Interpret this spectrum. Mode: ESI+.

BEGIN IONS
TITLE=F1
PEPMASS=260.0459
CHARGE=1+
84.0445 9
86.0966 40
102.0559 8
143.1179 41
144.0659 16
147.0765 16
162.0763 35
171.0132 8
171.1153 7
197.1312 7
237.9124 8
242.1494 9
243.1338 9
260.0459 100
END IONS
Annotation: Low-mass fragments fit 102.0559 C4H8NO2+. Retention 38 s.

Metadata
Species: Zea mays with Bacillus subtilis
Acquired on: Q-Exactive
Preparation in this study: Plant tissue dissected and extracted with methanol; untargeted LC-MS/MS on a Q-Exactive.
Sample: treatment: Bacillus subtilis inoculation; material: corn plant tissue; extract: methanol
Project: Corn-Bacillus Interaction V
